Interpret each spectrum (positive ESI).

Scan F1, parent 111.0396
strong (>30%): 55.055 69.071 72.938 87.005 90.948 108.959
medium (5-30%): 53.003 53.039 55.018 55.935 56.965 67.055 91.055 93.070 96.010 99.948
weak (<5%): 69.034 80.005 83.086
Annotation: No formula scored well. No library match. tR 136 s.

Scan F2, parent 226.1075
strong (>30%): 59.050 [C3H7O+ (loss of C8H9NO3)] 101.060 [C5H9O2+ (loss of C6H7NO2)]
medium (5-30%): 55.055 [C4H7+ (loss of C7H9NO4)] 56.965 57.935 58.943 67.055 [C5H7+ (loss of C6H9NO4)] 72.937 79.055 [C6H7+ (loss of C5H9NO4)] 81.070 [C6H9+ (loss of C5H7NO4)] 84.960 91.055 [C7H7+ (loss of C4H9NO4)] 93.070 [C7H9+ (loss of C4H7NO4)] 116.972 174.985
weak (<5%): 56.943 95.049 [C6H7O+ (loss of C5H9NO3)] 105.071 [C8H9+ (loss of C3H7NO4)] 120.982 133.974
Annotation: Best ion formula, uncertain: C11H16NO4+. tR 137 s.

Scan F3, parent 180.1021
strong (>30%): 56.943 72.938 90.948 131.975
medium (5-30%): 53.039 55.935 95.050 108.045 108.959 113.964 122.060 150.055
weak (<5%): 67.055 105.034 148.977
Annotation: Likely formula C10H13NO2 ([M+H]+, ion C10H14NO2+). Much of the strong signal is not assigned to this ion. tR 141 s.

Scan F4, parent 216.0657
strong (>30%): 92.901 97.008 115.055 [C9H7+ (loss of C3H3NO3)] 198.056 [C12H8NO2+ (loss of H2O)] 216.066 [C12H10NO3+ precursor]
medium (5-30%): 55.055 65.040 [C5H5+ (loss of C7H5NO3)] 67.055 69.071 72.081 81.070 83.050 109.101 138.034 142.065 [C10H8N+ (loss of C2H2O3)] 151.019 151.937 166.030 170.060 [C11H8NO+ (loss of CH2O2)] 172.076 [C11H10NO+ (loss of CO2)]
weak (<5%): 57.070 91.055 [C7H7+ (loss of C5H3NO3)]
Annotation: Likely formula C12H9NO3 ([M+H]+, ion C12H10NO3+). tR 148 s.

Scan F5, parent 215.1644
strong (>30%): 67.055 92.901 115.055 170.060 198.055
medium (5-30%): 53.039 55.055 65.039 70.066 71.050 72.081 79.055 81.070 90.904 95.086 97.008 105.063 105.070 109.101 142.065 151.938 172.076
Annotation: The ion is C12H23O3+. This scan alone may not settle the call. tR 151 s.

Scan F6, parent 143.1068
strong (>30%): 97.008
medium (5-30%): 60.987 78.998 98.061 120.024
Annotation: Best ion formula, uncertain: C8H15O2+. Possibly formed in the source. Much of the strong signal is not assigned to this ion. tR 152 s.

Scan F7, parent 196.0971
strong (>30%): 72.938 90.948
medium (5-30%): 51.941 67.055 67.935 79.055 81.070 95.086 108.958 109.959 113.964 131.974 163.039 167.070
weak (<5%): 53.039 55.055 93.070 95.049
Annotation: Fragments with one fitting formula: 95.086 C7H11+, 81.070 C6H9+, 79.055 C6H7+, 67.055 C5H7+. No formula scored well. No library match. tR 154 s.

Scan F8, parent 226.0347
strong (>30%): 96.045 [C5H6NO+ (loss of C4H2O5)] 180.029 [C8H6NO4+ (loss of CH2O2)]
medium (5-30%): 53.039 [C4H5+ (loss of C5H3NO6)] 55.055 56.943 56.965 57.935 67.055 68.050 69.034 [C4H5O+ (loss of C5H3NO5)] 72.938 78.034 [C5H4N+ (loss of C4H4O6)] 79.018 [C5H3O+ (loss of C4H5NO5)] 79.055 [C6H7+ (loss of C3HNO6)] 81.070 84.960 91.055 [C7H7+ (loss of C2HNO6)] 102.893 116.972 124.040 [C6H6NO2+ (loss of C3H2O4)] 152.034 [C7H6NO3+ (loss of C2H2O3)] 174.986
Annotation: Likely formula C9H7NO6 ([M+H]+, ion C9H8NO6+). tR 155 s.

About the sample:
Acquired on: Thermo-Fisher Q-Orbitrap MS/MS
Preparation in this study: UHPLC-Q-Exactive Orbitrap MS/MS of Chinese medicine extracts.
Study: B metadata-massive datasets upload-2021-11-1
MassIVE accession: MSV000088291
